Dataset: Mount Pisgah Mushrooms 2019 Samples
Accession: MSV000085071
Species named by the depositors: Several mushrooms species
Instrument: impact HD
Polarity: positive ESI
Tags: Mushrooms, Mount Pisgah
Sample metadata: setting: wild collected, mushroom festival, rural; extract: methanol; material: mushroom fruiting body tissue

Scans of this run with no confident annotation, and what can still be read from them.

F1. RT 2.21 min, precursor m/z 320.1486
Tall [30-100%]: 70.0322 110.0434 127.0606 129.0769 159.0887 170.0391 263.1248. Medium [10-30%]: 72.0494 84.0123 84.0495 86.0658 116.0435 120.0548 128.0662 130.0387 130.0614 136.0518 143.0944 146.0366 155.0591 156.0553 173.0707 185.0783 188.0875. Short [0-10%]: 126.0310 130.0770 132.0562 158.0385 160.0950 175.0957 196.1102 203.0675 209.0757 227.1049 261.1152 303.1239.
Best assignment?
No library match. No confident formula. By mass alone: 156.0553 C9H6N3+, 120.0548 C6H6N3+.

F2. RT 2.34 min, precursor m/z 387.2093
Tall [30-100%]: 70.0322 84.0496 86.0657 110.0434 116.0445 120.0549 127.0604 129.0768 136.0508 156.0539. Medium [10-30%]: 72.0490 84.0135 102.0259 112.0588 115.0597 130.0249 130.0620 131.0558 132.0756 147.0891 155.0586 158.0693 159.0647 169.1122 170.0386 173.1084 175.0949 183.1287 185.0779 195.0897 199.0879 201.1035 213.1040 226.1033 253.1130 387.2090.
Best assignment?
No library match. No confident formula. By mass alone: 120.0549 C6H6N3+.

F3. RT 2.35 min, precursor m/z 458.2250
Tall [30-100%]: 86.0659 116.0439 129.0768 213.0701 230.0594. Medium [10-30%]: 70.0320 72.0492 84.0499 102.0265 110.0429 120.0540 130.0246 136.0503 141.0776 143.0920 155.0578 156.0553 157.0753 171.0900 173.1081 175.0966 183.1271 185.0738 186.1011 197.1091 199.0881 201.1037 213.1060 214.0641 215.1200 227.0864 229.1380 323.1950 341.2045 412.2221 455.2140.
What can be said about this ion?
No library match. No confident formula. By mass alone: 157.0753 C10H9N2+, 156.0553 C9H6N3+, 143.0920 C5H11N4O+.

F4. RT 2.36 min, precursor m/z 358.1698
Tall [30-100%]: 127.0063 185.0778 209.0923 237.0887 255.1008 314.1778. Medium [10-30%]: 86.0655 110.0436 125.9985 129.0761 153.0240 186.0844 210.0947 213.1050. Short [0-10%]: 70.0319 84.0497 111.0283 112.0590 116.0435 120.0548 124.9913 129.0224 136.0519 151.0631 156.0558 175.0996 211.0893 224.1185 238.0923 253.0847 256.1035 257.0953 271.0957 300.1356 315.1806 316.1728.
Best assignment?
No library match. No confident formula. Losses from the precursor: CO2 to 314.1778. By mass alone: 120.0548 C6H6N3+.

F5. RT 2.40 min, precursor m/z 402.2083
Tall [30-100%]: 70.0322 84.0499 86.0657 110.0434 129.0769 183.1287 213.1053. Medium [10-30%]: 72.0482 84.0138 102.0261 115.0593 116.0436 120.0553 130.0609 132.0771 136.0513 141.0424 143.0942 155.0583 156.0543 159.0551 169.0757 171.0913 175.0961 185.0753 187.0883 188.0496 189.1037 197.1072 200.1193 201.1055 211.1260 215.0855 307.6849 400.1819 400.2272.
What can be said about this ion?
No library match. No confident formula. By mass alone: 171.0913 C11H11N2+, 120.0553 C6H6N3+.

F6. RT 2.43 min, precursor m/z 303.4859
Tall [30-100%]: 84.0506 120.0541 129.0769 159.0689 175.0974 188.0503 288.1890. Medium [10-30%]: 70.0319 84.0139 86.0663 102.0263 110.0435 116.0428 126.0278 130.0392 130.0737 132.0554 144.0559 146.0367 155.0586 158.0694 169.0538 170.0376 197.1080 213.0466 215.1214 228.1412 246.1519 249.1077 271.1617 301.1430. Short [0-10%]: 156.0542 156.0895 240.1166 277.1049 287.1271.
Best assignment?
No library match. No confident formula.

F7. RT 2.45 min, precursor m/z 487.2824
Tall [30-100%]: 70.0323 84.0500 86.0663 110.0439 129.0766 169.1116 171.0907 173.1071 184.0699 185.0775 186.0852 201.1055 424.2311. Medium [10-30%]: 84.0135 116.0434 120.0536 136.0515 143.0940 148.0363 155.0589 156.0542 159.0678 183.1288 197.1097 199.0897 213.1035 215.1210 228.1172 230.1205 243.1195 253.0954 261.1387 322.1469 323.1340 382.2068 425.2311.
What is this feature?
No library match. No confident formula. By mass alone: 173.1071 C11H13N2+, 171.0907 C11H11N2+.

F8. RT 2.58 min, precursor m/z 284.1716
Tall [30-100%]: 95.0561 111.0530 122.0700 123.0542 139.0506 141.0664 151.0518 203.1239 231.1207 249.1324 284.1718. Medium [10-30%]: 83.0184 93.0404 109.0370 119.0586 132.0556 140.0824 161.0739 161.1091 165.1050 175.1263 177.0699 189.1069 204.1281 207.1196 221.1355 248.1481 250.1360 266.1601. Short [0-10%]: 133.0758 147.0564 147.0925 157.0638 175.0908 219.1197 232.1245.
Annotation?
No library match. No confident formula. Losses from the precursor: H2O to 266.1601. By mass alone: 133.0758 C8H9N2+, 132.0556 C7H6N3+.
